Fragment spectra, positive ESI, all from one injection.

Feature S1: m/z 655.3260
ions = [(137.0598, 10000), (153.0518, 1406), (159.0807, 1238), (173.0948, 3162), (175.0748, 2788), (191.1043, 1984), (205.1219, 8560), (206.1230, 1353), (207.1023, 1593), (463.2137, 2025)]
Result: Best ion formula, uncertain: C40H47O8+. Observed at 5.9 min.
Structure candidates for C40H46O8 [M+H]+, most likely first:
CCCc1cc(OC)c2c(c1)C(C)C(c1cc(OC)c(O)c(-c3cc(C4Oc5c(OC)cc(CCC)cc5C4C)cc(OC)c3O)c1)O2 (0.18)
Argenteane, COc1cc(CC(C)C(C)Cc2ccc3c(c2)OCO3)cc(-c2cc(CC(C)C(C)Cc3ccc4c(c3)OCO4)cc(OC)c2O)c1O (0.06)
something else (0.76)
Annotated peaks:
137.0598 C8H9O2+
159.0807 C11H11O+
175.0748 C11H11O2+
205.1219 C13H17O2+
207.1023 C12H15O3+

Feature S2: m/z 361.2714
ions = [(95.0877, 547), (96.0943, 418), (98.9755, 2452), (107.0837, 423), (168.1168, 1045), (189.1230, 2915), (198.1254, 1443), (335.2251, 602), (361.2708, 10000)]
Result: Best ion formula, uncertain: C21H38NaO3+. This ion alone may not settle the call. Observed at 6.0 min.

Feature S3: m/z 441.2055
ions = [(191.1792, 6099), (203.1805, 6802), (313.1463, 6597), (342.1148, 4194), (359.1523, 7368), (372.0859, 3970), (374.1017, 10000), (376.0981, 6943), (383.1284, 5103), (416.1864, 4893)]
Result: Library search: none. Formula: undetermined. Observed at 6.2 min.

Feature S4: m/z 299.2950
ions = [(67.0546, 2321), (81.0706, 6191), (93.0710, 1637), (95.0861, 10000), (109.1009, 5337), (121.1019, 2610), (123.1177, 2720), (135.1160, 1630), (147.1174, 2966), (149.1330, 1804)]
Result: Ion C19H39O2+, likely [M+H]+ of C19H38O2; structure open. Observed at 6.2 min.
Structure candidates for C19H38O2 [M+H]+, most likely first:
10-hydroxynonadecan-2-one, CCCCCCCCCC(O)CCCCCCCC(C)=O (0.10)
11-hydroxynonadecan-2-one, CCCCCCCCC(O)CCCCCCCCC(C)=O (0.03)
something else (0.87)
Annotated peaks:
67.0546 C5H7+
81.0706 C6H9+
95.0861 C7H11+
109.1009 C8H13+
121.1019 C9H13+
123.1177 C9H15+
135.1160 C10H15+
149.1330 C11H17+

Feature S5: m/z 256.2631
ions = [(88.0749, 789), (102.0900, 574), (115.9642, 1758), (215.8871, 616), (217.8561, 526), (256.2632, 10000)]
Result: Composition C16H34NO+; not identified further. This scan alone may not settle the call. Observed at 6.3 min.

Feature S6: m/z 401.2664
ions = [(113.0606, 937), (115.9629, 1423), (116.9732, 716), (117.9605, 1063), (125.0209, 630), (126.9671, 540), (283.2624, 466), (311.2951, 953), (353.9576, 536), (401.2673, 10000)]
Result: Best ion formula, uncertain: C23H38NaO4+. This scan alone may not settle the call. Observed at 6.4 min.

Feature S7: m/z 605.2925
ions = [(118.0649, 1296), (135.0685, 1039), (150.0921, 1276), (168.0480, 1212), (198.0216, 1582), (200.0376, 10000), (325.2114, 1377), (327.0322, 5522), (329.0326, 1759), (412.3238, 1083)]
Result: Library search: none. Formula: undetermined. By mass alone: 150.0921 C9H12NO+, 118.0649 C8H8N+. Observed at 6.6 min.

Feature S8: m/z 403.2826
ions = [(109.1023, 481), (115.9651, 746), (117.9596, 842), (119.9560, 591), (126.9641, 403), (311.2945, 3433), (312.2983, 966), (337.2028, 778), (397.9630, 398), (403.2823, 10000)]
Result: Composition C23H40NaO4+; not identified further. This scan alone may not settle the call. Observed at 6.6 min.

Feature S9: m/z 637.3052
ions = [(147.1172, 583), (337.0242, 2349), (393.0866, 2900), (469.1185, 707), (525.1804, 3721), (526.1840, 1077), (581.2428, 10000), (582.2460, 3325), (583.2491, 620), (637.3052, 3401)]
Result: Best ion formula, uncertain: C33H51O8P2+. Observed at 6.8 min.
Structure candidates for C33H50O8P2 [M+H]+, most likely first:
CC(C)(C)c1ccc(OP2(=O)OCC3(CO2)COP(=O)(Oc2ccc(C(C)(C)C)cc2C(C)(C)C)OC3)c(C(C)(C)C)c1 (0.47)
something else (0.53)
Annotated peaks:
147.1172 C11H15+
337.0242 C11H15O8P2+
393.0866 C15H23O8P2+
469.1185 C21H27O8P2+
525.1804 C25H35O8P2+
581.2428 C29H43O8P2+ (C4H8 lost)
637.3052 C33H51O8P2+ (precursor)

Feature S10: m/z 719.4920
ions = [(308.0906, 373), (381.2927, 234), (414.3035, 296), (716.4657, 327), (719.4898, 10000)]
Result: Composition C36H72NaO12+; not identified further. This ion alone may not settle the call. Observed at 6.9 min.

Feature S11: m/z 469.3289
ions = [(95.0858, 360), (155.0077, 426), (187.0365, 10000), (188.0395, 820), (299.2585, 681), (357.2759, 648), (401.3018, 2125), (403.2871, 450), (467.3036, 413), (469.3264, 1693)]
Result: Best ion formula, uncertain: C28H46NaO4+. This scan alone may not settle the call. Observed at 7.0 min.
Annotated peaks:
187.0365 C9H8NaO3+
299.2585 C18H35O3+
357.2759 C22H38NaO2+
401.3018 C24H42NaO3+ (C4H4O lost)
469.3264 C28H46NaO4+ (precursor)

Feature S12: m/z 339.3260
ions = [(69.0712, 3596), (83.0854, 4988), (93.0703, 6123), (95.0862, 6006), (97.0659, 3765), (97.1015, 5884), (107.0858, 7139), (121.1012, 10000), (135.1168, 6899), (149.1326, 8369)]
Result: Ion C22H43O2+, likely [M+H]+ of C22H42O2; structure open. Observed at 7.0 min.
Annotated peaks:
83.0854 C6H11+
93.0703 C7H9+
95.0862 C7H11+
97.0659 C6H9O+
97.1015 C7H13+
107.0858 C8H11+
121.1012 C9H13+
135.1168 C10H15+
149.1326 C11H17+

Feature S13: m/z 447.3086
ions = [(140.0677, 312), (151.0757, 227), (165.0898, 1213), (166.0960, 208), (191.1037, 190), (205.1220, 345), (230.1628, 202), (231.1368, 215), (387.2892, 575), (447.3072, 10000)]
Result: Best ion formula, uncertain: C25H44NaO5+. This scan alone may not settle the call. Observed at 7.1 min.

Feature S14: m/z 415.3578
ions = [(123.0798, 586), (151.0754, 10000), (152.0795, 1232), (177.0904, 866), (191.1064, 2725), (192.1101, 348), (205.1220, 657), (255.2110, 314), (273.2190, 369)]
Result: Ion C28H47O2+, likely [M+H]+ of C28H46O2; structure open. Observed at 7.2 min.
Structure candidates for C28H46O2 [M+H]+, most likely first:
CC(C)=CCCC(C)CCCC(C)CCCC1(C)CCc2cc(O)c(C)c(C)c2O1 (0.28)
CC(C)=CCCC(C)CCCC(C)CCCC1(C)CCc2c(C)c(O)cc(C)c2O1 (0.13)
something else (0.59)
Annotated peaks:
123.0798 C8H11O+
151.0754 C9H11O2+
177.0904 C11H13O2+
191.1064 C12H15O2+
205.1220 C13H17O2+

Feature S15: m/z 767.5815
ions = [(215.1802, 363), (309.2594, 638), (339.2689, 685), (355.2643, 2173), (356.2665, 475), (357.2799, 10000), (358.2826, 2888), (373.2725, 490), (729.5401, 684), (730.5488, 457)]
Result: [M+H]+ of C48H78O7; a weak lead is CC(CCC(=O)OC1CCC2(C)C(CCC3C2CC(O)C2(C)C(C(C)CCC(=O)O)CCC32)C1)C1CCC2C3CCC4CC(O)CCC4(C)C3CC(O)C12C or something close to it. Observed at 7.2 min.
Structure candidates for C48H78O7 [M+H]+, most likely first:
CC(CCC(=O)OC1CCC2(C)C(C1)CC(O)C1C2CCC2(C)C(C(C)CCC(=O)O)CCC12)C1CCC2C3C(O)CC4CC(O)CCC4(C)C3CCC12C (0.12)
CC(CCC(=O)OC1CCC2(C)C(CCC3C2CC(O)C2(C)C(C(C)CCC(=O)O)CCC32)C1)C1CCC2C3CCC4CC(O)CCC4(C)C3CC(O)C12C (0.08)
CC(CCC(=O)O)C1CCC2C3C(O)CC4CC(OC(=O)CCC(C)C5CCC6C7CCC8CC(O)CCC8(C)C7CC(O)C56C)CCC4(C)C3CCC12C (0.03)
CC(CCC(=O)OC1CCC2(C)C(C1)CC(O)C1C2CCC2(C)C(C(C)CCC(=O)O)CCC12)C1CCC2C3CC(O)C4CC(O)CCC4(C)C3CCC12C (0.03)
CC(CCC(=O)OC1CC2CC(O)CCC2(C)C2CCC3(C)C(C(C)CCC(=O)O)CCC3C12)C1CCC2C3C(O)CC4CC(O)CCC4(C)C3CCC12C (0.03)
something else (0.71)
Annotated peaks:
339.2689 C24H35O+
355.2643 C24H35O2+
357.2799 C24H37O2+
